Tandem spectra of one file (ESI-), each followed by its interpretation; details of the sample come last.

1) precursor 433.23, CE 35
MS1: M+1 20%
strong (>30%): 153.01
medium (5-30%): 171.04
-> Ion formula probably C21H38O7P-. This scan alone may not settle the call. Eluted at 1961 s.

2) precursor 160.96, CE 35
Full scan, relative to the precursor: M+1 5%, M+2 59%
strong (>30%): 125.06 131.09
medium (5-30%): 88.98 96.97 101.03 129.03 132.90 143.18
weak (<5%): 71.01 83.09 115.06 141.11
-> Ion formula probably C6H3Cl2O-. May be an in-source fragment. Eluted at 1962 s.

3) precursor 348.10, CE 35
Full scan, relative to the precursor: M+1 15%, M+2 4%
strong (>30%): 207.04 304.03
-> Ion formula probably C16H18N3O4S-. This scan alone may not settle the call. Eluted at 1963 s.

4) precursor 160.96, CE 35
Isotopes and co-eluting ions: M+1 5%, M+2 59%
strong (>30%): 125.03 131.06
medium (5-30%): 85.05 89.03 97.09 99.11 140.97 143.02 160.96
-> Ion formula probably C6H3Cl2O-. May be an in-source fragment. Eluted at 1964 s.

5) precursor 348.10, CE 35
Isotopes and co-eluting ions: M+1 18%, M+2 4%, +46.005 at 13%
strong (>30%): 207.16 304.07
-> Ion formula probably C16H18N3O4S-. This scan alone may not settle the call. Eluted at 1964 s.

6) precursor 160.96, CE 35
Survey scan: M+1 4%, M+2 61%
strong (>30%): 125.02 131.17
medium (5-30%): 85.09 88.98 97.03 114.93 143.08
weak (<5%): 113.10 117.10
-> Ion formula probably C6H3Cl2O-. May be an in-source fragment. Eluted at 1967 s.

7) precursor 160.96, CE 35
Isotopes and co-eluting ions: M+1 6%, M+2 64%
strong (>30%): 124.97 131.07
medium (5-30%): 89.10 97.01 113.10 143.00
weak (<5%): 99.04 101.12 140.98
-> Ion formula probably C6H3Cl2O-. This scan alone may not settle the call. Eluted at 1969 s.

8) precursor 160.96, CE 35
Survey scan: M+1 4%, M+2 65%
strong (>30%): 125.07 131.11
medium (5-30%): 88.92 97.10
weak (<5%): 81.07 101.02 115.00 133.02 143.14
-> Ion formula probably C6H3Cl2O-. This scan alone may not settle the call. Eluted at 1971 s.

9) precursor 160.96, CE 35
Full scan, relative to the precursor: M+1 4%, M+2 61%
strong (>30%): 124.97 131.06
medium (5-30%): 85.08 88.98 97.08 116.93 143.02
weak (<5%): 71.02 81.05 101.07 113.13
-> Ion formula probably C6H3Cl2O-. This scan alone may not settle the call. Eluted at 1973 s.

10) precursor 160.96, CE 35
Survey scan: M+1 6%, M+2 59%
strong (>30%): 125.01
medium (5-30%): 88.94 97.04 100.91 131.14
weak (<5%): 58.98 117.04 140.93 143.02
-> Ion formula probably C6H3Cl2O-. This scan alone may not settle the call. Eluted at 1974 s.

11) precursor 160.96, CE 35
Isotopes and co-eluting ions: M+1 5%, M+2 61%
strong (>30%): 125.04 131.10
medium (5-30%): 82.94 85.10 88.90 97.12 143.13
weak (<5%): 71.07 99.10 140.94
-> Ion formula probably C6H3Cl2O-. This scan alone may not settle the call. Eluted at 1976 s.

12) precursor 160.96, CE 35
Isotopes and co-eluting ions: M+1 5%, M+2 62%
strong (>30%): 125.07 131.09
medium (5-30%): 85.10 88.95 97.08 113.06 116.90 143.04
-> Ion formula probably C6H3Cl2O-. This scan alone may not settle the call. Eluted at 1978 s.

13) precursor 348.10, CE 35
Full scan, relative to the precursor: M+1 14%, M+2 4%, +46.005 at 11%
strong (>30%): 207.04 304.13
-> Tentatively Ampicillin, CC1(C)SC2C(NC(=O)C(N)c3ccccc3)C(=O)N2C1C(=O)O or a related isomer (C16H19N3O4S, [M-H]-). This scan alone may not settle the call. Eluted at 1979 s.
Ranked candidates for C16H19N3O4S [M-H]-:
  Ampicillin, CC1(C)SC2C(NC(=O)C(N)c3ccccc3)C(=O)N2C1C(=O)O (54%)
  Penicillin T, CC1(C)SC2C(NC(=O)Cc3ccc(N)cc3)C(=O)N2C1C(=O)O (4%)
  not listed (42%)

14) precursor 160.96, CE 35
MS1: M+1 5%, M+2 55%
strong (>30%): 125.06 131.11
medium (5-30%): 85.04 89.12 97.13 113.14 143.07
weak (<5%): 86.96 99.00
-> Ion formula probably C6H3Cl2O-. This scan alone may not settle the call. Eluted at 1980 s.

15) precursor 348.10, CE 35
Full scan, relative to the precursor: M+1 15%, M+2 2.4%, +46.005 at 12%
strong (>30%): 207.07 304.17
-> Ion formula probably C16H18N3O4S-. This scan alone may not settle the call. Eluted at 1980 s.

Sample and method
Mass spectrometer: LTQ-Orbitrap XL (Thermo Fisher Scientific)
Sample metadata: a blank or control run
Project: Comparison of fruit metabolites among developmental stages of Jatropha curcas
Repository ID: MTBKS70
